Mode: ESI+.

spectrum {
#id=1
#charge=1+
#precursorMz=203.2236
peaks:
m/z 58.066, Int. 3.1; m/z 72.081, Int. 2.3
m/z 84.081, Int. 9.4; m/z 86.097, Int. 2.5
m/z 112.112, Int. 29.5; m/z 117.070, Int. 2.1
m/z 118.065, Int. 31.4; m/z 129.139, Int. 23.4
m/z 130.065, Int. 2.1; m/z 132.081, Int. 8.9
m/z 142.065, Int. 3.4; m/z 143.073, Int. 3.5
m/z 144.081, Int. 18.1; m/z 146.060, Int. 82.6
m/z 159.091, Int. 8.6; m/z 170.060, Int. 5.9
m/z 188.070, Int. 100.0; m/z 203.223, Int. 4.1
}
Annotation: Composition C10H27N4+; not identified further. Some main peaks are unassigned, so the spectrum may be mixed. Eluted at 1.2 min.

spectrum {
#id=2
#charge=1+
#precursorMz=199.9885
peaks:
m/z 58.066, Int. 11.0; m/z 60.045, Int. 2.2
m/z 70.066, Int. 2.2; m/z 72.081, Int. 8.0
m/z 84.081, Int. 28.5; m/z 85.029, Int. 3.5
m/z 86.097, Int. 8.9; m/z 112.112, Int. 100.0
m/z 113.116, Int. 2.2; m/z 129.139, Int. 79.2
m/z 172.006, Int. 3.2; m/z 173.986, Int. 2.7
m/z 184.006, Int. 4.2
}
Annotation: Likely inorganic or metal-containing ion. A better scan would help confirm this. Estimated probability 0.78. Eluted at 1.2 min.

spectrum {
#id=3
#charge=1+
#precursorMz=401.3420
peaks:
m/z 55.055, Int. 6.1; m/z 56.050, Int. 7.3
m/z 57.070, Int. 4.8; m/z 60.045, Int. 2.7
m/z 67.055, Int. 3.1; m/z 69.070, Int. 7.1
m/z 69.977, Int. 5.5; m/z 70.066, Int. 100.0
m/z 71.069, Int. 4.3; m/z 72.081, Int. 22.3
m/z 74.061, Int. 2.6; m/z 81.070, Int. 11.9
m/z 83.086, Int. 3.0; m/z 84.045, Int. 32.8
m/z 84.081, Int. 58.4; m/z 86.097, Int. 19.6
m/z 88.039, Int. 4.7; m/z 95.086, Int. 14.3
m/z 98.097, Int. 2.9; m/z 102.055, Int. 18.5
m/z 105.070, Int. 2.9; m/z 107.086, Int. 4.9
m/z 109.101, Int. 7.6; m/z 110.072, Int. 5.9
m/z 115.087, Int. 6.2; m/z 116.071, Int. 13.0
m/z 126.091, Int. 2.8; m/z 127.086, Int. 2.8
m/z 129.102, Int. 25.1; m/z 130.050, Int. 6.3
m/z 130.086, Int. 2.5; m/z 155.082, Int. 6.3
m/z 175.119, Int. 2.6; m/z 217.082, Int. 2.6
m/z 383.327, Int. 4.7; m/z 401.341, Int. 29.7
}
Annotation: Low-mass fragments fit 130.050 C5H8NO3+, 116.071 C5H10NO2+, 115.087 C5H11N2O+, 110.072 C5H8N3+, 109.101 C8H13+, 102.055 C4H8NO2+, 95.086 C7H11+, 86.097 C5H12N+, 84.081 C5H10N+, 84.045 C4H6NO+, 81.070 C6H9+, 72.081 C4H10N+, 70.066 C4H8N+, 69.070 C5H9+, 56.050 C3H6N+, 55.055 C4H7+. Often a marker: 86.097 (leucine or isoleucine immonium), 84.081 (lysine or pipecolate immonium), 84.045 (glutamate or glutamine fragment); isomers are possible. Eluted at 1.2 min.

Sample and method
Instrument: Q Exactive Plus
Study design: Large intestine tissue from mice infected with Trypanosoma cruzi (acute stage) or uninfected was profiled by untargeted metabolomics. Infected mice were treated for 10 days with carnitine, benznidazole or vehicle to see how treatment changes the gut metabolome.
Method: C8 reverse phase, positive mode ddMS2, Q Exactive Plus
Run type: pooled QC
Project: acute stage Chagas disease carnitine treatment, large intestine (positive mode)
